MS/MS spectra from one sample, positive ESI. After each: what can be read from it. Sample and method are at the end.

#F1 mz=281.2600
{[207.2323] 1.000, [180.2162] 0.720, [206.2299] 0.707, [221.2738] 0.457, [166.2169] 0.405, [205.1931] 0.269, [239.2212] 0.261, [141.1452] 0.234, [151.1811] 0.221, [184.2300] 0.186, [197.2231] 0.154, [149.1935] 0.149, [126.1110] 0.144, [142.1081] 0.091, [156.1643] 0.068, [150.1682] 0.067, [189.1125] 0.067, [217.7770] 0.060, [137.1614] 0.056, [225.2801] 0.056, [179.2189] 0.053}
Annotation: Tentative composition C17H33N2O+. This scan alone may not settle the call. Much of the strong signal is not assigned to this ion. RT 81.2 min.

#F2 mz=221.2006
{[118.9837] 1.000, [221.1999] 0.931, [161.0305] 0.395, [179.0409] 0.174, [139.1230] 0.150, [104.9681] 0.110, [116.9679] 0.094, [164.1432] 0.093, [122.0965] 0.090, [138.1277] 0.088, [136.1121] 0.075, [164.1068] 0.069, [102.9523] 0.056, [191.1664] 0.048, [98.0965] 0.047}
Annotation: Tentative composition C14H25N2+. This ion alone may not settle the call. RT 81.6 min.

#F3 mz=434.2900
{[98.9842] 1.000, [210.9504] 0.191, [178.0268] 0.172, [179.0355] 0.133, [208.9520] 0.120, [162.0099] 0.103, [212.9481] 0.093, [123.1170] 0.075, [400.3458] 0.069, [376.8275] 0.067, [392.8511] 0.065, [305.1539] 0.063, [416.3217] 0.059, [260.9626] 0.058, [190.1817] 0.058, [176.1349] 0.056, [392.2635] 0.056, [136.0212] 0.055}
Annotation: Tentative composition C25H40NO5+. This scan alone may not settle the call. RT 81.6 min.

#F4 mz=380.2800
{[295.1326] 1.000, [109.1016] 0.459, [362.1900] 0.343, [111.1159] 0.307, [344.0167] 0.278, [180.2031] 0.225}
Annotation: Tentative composition C22H38NO4+. RT 81.2 min.

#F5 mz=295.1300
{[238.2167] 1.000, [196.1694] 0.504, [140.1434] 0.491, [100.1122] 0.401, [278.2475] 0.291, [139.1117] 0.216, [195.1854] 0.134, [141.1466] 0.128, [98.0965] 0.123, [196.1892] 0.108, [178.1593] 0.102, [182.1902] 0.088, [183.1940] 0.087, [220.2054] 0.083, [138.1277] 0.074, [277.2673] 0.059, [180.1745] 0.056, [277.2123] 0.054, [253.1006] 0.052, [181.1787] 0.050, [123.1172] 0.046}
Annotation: Small ions: 140.1434 C9H18N+, 138.1277 C9H16N+, 100.1122 C6H14N+, 98.0965 C6H12N+. RT 82.0 min.

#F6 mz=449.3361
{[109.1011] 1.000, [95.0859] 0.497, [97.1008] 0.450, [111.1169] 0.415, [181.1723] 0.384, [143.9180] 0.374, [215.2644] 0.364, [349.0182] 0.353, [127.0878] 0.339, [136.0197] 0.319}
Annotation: Tentative composition C26H45N2O4+. This scan alone may not settle the call. Estimated probability 0.69. RT 81.2 min.
Peak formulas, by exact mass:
95.0859 C7H11+
97.1008 C7H13+
109.1011 C8H13+
111.1169 C8H15+
127.0878 C6H11N2O+

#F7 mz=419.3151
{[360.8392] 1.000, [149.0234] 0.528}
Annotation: C26H43O4+; most likely C26H42O4 as [M+H]+. No structure assigned. Much of the strong signal is not assigned to this ion. RT 81.5 min.

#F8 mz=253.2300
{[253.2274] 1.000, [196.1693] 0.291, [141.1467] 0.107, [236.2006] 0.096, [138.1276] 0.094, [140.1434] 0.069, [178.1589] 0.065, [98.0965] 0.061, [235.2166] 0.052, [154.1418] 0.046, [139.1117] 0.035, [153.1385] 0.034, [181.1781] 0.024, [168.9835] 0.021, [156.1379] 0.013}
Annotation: C15H29N2O+; most likely C15H28N2O as [M+H]+. No structure assigned. Estimated probability 0.74. RT 81.7 min.
Peak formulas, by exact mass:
98.0965 C6H12N+
138.1276 C9H16N+
139.1117 C9H15O+
140.1434 C9H18N+
153.1385 C9H17N2+
156.1379 C9H18NO+ (loss of C6H11N)
178.1589 C12H20N+ (loss of C3H9NO)
196.1693 C12H22NO+ (loss of C3H7N)
235.2166 C15H27N2+ (loss of H2O)
236.2006 C15H26NO+ (loss of NH3)
253.2274 C15H29N2O+ precursor

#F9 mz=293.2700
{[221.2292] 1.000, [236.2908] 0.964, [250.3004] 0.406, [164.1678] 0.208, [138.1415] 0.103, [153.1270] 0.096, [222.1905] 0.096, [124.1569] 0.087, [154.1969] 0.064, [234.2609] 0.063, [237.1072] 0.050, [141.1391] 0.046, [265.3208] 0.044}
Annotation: The ion is C17H33N4+. This scan alone may not settle the call. Much of the strong signal is not assigned to this ion. RT 81.1 min.

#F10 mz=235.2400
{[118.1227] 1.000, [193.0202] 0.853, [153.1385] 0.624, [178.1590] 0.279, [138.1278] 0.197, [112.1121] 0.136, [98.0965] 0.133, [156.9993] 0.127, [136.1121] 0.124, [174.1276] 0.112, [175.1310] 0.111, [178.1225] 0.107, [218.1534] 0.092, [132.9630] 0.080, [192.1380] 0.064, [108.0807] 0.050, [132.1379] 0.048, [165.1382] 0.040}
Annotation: Possibly a dimer of the ion at 118.1227. Small ions: 118.1227 C6H16NO+. RT 81.5 min.

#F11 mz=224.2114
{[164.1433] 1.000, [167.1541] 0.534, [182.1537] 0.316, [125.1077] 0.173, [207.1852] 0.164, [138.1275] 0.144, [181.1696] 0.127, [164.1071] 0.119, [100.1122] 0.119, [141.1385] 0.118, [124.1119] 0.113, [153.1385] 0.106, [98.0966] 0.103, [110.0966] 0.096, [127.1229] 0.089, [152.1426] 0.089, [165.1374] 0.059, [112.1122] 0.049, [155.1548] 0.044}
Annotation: C13H26N3+; most likely C13H25N3 as [M+H]+. No structure assigned. Estimated probability 0.87. RT 81.7 min.
Structure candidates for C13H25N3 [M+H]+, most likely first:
11% CC(C)C1N2CC3(C)CN1CC(C)(C2)C3N
89% none of these
Peak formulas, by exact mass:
98.0966 C6H12N+
100.1122 C6H14N+
110.0966 C7H12N+
112.1122 C7H14N+
124.1119 C8H14N+
125.1077 C7H13N2+ (loss of C6H13N)
127.1229 C7H15N2+ (loss of C6H11N)
138.1275 C9H16N+ (loss of C4H10N2)
141.1385 C8H17N2+ (loss of C5H9N)
152.1426 C10H18N+ (loss of C3H8N2)
153.1385 C9H17N2+ (loss of C4H9N)
155.1548 C9H19N2+ (loss of C4H7N)
164.1433 C11H18N+ (loss of C2H8N2)
167.1541 C10H19N2+ (loss of C3H7N)
181.1696 C11H21N2+ (loss of C2H5N)
207.1852 C13H23N2+ (loss of NH3)

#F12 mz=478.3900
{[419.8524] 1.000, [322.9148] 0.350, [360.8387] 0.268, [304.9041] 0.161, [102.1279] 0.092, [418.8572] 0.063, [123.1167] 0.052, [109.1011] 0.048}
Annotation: Small ions: 123.1167 C9H15+, 102.1279 C6H16N+. RT 81.3 min.

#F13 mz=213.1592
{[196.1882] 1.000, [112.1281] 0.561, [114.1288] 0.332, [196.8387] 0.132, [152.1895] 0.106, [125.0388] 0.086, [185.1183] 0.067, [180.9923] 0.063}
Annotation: The ion is C11H21N2O2+. This scan alone may not settle the call. Much of the strong signal is not assigned to this ion. RT 81.2 min.

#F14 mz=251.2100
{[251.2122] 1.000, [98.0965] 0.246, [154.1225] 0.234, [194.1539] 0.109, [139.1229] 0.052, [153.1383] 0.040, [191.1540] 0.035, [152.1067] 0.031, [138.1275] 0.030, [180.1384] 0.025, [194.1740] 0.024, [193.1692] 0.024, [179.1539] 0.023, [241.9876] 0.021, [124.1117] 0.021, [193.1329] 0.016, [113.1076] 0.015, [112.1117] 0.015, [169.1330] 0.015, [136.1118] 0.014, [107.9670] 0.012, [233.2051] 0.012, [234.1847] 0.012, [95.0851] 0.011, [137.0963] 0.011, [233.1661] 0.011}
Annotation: Candidate ion formulas, none certain: C15H27N2O+ (score 0.76, explains 89%). The first would be C15H26N2O as [M+H]+. If C15H27N2O+: peaks explained: 234.1847 C15H24NO+, 194.1539 C12H20NO+, 193.1692 C12H21N2+, 193.1329 C11H17N2O+, 191.1540 C12H19N2+, 180.1384 C11H18NO+, 179.1539 C11H19N2+, 169.1330 C9H17N2O+, 154.1225 C9H16NO+, 153.1383 C9H17N2+, 152.1067 C9H14NO+, 139.1229 C8H15N2+, 138.1275 C9H16N+, 137.0963 C9H13O+, 136.1118 C9H14N+, 124.1117 C8H14N+, 113.1076 C6H13N2+, 112.1117 C7H14N+, 98.0965 C6H12N+, 95.0851 C7H11+. RT 81.0 min.

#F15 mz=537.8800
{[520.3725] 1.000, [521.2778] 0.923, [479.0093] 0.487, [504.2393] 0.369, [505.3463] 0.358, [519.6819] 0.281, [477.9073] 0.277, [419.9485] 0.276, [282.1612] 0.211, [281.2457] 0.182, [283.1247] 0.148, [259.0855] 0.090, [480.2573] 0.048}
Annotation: Reads as inorganic or metal-containing ion. This scan alone may not settle the call. Estimated probability 0.78. RT 81.7 min.

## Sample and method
Species: Homo sapiens
Acquired on: LTQ Orbitrap Velos
Preparation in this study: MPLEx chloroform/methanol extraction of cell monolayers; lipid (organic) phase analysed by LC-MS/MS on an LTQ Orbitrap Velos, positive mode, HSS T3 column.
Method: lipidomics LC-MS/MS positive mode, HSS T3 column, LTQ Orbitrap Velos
Time: 36 h
Material: primary human airway epithelial cells
Treatment: icMERS-CoV infection
Dataset: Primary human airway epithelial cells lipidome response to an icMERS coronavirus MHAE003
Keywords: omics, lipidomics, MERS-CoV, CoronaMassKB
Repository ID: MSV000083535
